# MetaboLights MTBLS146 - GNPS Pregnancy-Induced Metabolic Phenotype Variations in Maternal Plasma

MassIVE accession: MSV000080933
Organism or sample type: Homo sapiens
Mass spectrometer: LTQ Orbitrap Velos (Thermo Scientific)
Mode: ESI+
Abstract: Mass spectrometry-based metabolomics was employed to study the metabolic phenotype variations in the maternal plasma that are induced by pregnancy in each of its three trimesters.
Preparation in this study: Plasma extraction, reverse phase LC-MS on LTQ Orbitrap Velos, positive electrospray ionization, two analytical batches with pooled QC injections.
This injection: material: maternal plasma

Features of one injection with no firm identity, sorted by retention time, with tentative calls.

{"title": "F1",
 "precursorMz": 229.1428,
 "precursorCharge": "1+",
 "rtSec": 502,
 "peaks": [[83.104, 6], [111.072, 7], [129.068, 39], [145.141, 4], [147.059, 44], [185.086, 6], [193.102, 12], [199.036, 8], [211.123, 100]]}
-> Best ion formula, uncertain: C12H21O4+. A better scan would help confirm this. Some main peaks are unassigned, so the spectrum may be mixed.

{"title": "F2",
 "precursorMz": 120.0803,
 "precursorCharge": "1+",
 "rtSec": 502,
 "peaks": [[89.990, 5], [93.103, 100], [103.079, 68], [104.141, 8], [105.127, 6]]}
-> Best ion formula, uncertain: C8H10N+. A better scan would help confirm this. Some main peaks are unassigned, so the spectrum may be mixed.

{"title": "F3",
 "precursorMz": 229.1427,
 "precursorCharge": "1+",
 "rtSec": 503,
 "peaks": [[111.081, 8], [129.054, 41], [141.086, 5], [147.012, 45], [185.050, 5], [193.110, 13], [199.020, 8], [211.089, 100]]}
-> Best ion formula, uncertain: C12H21O4+. A better scan would help confirm this. Some main peaks are unassigned, so the spectrum may be mixed.

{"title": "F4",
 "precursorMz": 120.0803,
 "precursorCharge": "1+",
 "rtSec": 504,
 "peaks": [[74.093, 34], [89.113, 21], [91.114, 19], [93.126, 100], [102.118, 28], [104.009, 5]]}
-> Best ion formula, uncertain: C8H10N+. A better scan would help confirm this. Some main peaks are unassigned, so the spectrum may be mixed.

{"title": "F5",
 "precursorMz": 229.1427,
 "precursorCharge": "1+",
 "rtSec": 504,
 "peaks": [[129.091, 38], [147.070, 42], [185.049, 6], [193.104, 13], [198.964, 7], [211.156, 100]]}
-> The ion is C12H21O4+. A better scan would help confirm this. Some main peaks are unassigned, so the spectrum may be mixed.

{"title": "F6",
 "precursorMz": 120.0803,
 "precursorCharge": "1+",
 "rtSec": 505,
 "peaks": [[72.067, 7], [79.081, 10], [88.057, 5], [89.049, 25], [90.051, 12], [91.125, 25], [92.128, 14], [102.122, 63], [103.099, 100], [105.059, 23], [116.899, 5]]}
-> Best ion formula, uncertain: C8H10N+. A better scan would help confirm this. Some main peaks are unassigned, so the spectrum may be mixed.

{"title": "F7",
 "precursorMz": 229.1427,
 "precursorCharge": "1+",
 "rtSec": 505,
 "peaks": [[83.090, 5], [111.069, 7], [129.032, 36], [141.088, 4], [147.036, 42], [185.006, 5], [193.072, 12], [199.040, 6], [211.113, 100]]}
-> Best ion formula, uncertain: C12H21O4+. A better scan would help confirm this. Some main peaks are unassigned, so the spectrum may be mixed.

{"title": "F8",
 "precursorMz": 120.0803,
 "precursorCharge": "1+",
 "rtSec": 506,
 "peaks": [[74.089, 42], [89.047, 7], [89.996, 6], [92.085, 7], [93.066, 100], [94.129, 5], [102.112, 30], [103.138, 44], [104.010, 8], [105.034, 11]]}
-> Best ion formula, uncertain: C8H10N+. A better scan would help confirm this. Some main peaks are unassigned, so the spectrum may be mixed.

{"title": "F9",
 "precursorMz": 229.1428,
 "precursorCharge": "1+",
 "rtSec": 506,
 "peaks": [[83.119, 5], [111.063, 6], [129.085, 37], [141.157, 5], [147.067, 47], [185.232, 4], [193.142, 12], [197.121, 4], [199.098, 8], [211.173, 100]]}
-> Best ion formula, uncertain: C12H21O4+. A better scan would help confirm this. Some main peaks are unassigned, so the spectrum may be mixed.

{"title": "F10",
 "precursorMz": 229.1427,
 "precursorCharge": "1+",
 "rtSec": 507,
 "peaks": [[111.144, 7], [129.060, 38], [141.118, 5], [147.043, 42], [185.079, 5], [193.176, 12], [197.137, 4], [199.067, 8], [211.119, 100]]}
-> Best ion formula, uncertain: C12H21O4+. A better scan would help confirm this. Some main peaks are unassigned, so the spectrum may be mixed.

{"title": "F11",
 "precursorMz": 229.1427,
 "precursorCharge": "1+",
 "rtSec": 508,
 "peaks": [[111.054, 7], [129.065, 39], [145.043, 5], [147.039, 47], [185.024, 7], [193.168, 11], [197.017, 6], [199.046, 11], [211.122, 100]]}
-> Best ion formula, uncertain: C12H21O4+. A better scan would help confirm this. Some main peaks are unassigned, so the spectrum may be mixed.

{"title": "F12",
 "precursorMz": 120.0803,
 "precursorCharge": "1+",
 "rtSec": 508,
 "peaks": [[73.983, 27], [89.085, 9], [90.101, 4], [91.110, 29], [93.069, 100, "C7H9+ loss of HCN"], [103.971, 7], [105.060, 11], [107.132, 5]]}
-> Best ion formula, uncertain: C8H10N+. A better scan would help confirm this. Estimated probability 0.67.

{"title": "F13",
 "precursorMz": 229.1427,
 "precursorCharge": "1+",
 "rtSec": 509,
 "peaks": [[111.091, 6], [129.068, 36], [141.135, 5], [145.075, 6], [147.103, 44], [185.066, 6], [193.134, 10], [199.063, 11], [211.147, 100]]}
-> Best ion formula, uncertain: C12H21O4+. A better scan would help confirm this. Some main peaks are unassigned, so the spectrum may be mixed.

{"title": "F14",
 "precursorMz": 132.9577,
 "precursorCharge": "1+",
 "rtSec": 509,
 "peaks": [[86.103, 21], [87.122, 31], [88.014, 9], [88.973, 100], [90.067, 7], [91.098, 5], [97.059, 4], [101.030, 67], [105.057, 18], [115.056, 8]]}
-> Reads as inorganic or metal-containing ion. A better scan would help confirm this. Estimated probability 0.74.

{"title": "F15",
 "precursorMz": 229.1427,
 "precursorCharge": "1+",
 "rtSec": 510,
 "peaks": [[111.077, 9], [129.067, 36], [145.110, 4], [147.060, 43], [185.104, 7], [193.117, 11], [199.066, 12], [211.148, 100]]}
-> Best ion formula, uncertain: C12H21O4+. A better scan would help confirm this. Some main peaks are unassigned, so the spectrum may be mixed.
